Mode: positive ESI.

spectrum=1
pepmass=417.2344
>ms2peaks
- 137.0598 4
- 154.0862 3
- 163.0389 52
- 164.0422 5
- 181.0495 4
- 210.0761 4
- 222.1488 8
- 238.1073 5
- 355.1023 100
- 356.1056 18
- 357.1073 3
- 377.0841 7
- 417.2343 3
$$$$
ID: The ion is C18H33N4O7+. This scan alone may not settle the call. Much of the strong signal is not assigned to this ion.

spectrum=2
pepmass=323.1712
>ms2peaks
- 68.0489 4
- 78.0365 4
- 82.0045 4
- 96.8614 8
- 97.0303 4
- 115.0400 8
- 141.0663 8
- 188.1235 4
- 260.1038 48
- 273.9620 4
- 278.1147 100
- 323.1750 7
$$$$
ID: Losses from the precursor: C2H7N to 278.1147. Formula candidates: C15H23N4O4+, score 0.52. Top candidate: [M+H]+ of C15H22N4O4. Assuming C15H23N4O4+: main product ions: 278.1147 C13H16N3O4+, 260.1038 C13H14N3O3+, 141.0663 C6H9N2O2+, 115.0400 C5H7O3+. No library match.

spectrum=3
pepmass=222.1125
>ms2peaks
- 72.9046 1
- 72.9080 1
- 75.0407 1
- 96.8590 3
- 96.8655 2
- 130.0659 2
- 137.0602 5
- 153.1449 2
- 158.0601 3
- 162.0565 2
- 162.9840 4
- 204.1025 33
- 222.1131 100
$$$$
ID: C12H16NO3+; most likely C12H15NO3 as [M+H]+. No structure assigned.
Assigned peaks: 130.0659 C9H8N+ (loss of C3H8O3); 137.0602 C8H9O2+ (loss of C4H7NO); 158.0601 C10H8NO+ (loss of C2H8O2); 162.0565 C9H8NO2+ (loss of C3H8O); 204.1025 C12H14NO2+ (loss of H2O); 222.1131 C12H16NO3+ precursor

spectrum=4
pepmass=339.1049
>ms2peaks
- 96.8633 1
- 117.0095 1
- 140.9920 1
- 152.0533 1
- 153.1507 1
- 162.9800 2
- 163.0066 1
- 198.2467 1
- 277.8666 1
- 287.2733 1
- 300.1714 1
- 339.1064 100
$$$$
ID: The ion is C14H20NaO8+. This ion alone may not settle the call.

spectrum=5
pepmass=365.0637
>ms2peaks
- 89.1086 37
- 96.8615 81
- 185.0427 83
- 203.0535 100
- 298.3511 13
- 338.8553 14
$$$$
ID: The ion is C15H18KO8+. This ion alone may not settle the call.

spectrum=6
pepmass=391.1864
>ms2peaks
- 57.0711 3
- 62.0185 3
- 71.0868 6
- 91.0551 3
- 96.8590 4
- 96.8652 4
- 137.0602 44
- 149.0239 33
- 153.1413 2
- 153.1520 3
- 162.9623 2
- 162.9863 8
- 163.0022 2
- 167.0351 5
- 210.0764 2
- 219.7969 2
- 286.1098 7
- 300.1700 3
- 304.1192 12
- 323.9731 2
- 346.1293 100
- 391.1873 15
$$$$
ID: Losses from the precursor: C2H7N to 346.1293. Formula candidates: C20H27N2O6+, score 0.40. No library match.

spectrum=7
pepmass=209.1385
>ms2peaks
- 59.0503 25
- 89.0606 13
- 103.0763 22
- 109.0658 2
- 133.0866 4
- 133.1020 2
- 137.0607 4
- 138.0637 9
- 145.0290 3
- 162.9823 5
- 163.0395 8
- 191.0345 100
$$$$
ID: C9H21O5+; most likely C9H20O5 as [M+H]+. No structure assigned. Much of the strong signal is not assigned to this ion.

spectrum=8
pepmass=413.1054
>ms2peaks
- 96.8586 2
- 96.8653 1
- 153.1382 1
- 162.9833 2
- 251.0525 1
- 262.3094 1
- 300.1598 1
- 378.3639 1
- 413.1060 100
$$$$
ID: Tentative composition C16H22NaO11+. This ion alone may not settle the call.

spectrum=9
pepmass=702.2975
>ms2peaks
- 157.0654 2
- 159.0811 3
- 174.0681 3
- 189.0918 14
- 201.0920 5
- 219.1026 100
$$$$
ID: [M+NH4]+ of C32H44O16; a weak lead is COc1cc(C2c3cc(O)c(OC)cc3CC(CO)C2COC2OC(CO)C(O)C(O)C2OC2OC(CO)C(O)C(O)C2O)ccc1O or something close to it. Class: Lignan glycosides.
Assigned peaks: 189.0918 C12H13O2+; 201.0920 C13H13O2+; 219.1026 C13H15O3+
Possible structures for C32H44O16 [M+NH4]+ (probability): COc1cc(C2c3cc(O)c(OC)cc3CC(CO)C2COC2OC(CO)C(O)C(O)C2OC2OC(CO)C(O)C(O)C2O)ccc1O, p=13%; Clemastanin B, COc1cc(CC2COC(c3ccc(OC4OC(CO)C(O)C(O)C4O)c(OC)c3)C2CO)ccc1OC1OC(CO)C(O)C(O)C1O, p=8%; other, p=79%

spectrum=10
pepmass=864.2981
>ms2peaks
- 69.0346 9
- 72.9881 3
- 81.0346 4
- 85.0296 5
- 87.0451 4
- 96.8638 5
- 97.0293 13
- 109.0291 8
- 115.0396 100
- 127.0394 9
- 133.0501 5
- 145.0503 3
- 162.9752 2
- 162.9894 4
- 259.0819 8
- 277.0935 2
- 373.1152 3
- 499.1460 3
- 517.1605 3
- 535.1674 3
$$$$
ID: Low-mass fragments fit 115.0396 C5H7O3+, 109.0291 C6H5O2+, 97.0293 C5H5O2+, 85.0296 C4H5O2+, 69.0346 C4H5O+. Formula: undetermined. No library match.

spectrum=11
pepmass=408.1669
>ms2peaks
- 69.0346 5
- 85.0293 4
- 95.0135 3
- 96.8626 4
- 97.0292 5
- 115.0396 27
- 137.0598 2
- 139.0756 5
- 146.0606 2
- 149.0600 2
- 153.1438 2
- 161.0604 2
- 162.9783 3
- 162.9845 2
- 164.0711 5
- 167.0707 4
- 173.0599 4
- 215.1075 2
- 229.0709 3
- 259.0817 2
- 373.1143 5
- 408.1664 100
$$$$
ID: Tentative composition C20H26NO8+.
Assigned peaks: 69.0346 C4H5O+; 85.0293 C4H5O2+; 95.0135 C5H3O2+; 97.0292 C5H5O2+; 115.0396 C5H7O3+; 137.0598 C8H9O2+; 139.0756 C8H11O2+; 146.0606 C9H8NO+; 149.0600 C9H9O2+; 161.0604 C10H9O2+; 164.0711 C9H10NO2+; 167.0707 C9H11O3+; 173.0599 C11H9O2+; 215.1075 C14H15O2+; 229.0709 C10H13O6+; 259.0817 C11H15O7+; 408.1664 C20H26NO8+ precursor

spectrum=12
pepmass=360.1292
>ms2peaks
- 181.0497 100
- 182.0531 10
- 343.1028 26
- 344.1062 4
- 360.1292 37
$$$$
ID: [M+NH4]+ of C15H18O9; probably Glucocaffeic acid, O=C(O)C=Cc1ccc(OC2OC(CO)C(O)C(O)C2O)c(O)c1 or a near isomer. This scan alone may not settle the call.
Assigned peaks: 181.0497 C9H9O4+; 343.1028 C15H19O9+ (loss of NH3); 360.1292 C15H22NO9+ precursor
Possible structures for C15H18O9 [M+NH4]+ (probability): Glucocaffeic acid, O=C(O)C=Cc1ccc(OC2OC(CO)C(O)C(O)C2O)c(O)c1, p=20%; Caffeic acid 3-glucoside, O=C(O)C=Cc1ccc(O)c(OC2OC(CO)C(O)C(O)C2O)c1, p=19%; Caffeic acid hexoside, O=C(C=Cc1ccc(O)c(O)c1)OC1OC(CO)C(O)C(O)C1O, p=10%; other, p=51%

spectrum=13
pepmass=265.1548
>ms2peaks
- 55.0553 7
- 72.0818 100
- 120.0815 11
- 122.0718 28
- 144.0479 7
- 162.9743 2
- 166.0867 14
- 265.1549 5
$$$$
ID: [M+H]+ of C14H20N2O3; probably Valylphenylalanine, CC(C)C(N)C(=O)NC(Cc1ccccc1)C(=O)O or a near isomer.
Assigned peaks: 55.0553 C4H7+; 72.0818 C4H10N+; 120.0815 C8H10N+; 166.0867 C9H12NO2+ (loss of C5H9NO); 265.1549 C14H21N2O3+ precursor
Possible structures for C14H20N2O3 [M+H]+ (probability): Valylphenylalanine, CC(C)C(N)C(=O)NC(Cc1ccccc1)C(=O)O, p=80%; other, p=20%

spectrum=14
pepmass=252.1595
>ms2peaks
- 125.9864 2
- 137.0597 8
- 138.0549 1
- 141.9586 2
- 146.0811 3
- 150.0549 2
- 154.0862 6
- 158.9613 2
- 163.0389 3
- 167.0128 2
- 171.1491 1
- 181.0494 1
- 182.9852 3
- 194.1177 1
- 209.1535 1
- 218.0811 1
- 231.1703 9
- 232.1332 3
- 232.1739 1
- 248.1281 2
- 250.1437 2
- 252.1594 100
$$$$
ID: Tentative composition C14H22NO3+.

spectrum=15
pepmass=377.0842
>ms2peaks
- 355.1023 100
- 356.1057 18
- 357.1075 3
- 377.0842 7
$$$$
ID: The ion is C16H18NaO9+. This scan alone may not settle the call. Much of the strong signal is not assigned to this ion.

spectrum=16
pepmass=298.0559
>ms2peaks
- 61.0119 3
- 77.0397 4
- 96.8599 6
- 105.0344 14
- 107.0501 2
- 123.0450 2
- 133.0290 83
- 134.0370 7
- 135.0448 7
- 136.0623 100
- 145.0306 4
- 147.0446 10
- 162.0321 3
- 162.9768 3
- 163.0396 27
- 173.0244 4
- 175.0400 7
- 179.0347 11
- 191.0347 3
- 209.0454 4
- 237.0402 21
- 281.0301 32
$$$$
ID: Tentative composition C12H12NO8+.
Assigned peaks: 77.0397 C6H5+; 105.0344 C7H5O+; 133.0290 C8H5O2+; 135.0448 C8H7O2+; 147.0446 C9H7O2+; 163.0396 C9H7O3+; 175.0400 C10H7O3+; 179.0347 C9H7O4+; 237.0402 C11H9O6+ (loss of CH3NO2); 281.0301 C12H9O8+ (loss of NH3)

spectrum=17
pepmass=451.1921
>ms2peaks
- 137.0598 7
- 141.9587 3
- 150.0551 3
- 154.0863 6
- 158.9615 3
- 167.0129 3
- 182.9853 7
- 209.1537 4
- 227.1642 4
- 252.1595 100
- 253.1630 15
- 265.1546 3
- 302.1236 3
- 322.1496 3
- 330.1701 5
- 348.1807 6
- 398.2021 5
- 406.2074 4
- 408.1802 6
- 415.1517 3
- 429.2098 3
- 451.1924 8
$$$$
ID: The ion is C18H31N2O11+. This scan alone may not settle the call.

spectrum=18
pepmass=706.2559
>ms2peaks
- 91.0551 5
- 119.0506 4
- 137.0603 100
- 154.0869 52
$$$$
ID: Tentative composition C30H44NO18+.
Assigned peaks: 91.0551 C7H7+; 119.0506 C8H7O+; 137.0603 C8H9O2+; 154.0869 C8H12NO2+

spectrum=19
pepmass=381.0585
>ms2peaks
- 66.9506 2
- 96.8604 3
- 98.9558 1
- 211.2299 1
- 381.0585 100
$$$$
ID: The ion is C15H18KO9+. This ion alone may not settle the call.

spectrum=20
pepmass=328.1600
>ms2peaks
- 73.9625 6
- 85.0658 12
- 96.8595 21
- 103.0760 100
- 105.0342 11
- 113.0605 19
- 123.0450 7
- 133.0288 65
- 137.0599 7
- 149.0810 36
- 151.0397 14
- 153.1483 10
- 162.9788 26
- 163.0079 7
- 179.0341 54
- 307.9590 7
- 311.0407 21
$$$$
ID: Low-mass fragments fit 123.0450 C7H7O2+, 113.0605 C6H9O2+, 103.0760 C5H11O2+, 85.0658 C5H9O+. Formula: undetermined. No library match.

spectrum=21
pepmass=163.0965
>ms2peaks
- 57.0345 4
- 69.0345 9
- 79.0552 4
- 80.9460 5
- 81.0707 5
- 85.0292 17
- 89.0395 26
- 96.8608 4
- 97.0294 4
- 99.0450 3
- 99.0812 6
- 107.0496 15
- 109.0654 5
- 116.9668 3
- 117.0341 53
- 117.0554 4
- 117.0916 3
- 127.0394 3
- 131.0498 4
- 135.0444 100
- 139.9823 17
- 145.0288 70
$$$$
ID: C7H15O4+; most likely C7H14O4 as [M+H]+. No structure assigned. Much of the strong signal is not assigned to this ion.

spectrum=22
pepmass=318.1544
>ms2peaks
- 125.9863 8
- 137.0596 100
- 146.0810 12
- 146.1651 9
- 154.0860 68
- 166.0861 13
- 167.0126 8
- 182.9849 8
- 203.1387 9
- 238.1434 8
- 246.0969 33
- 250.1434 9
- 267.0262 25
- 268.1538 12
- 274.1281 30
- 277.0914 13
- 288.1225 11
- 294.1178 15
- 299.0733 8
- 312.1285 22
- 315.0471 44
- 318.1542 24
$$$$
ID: The ion is C14H24NO7+. This scan alone may not settle the call.
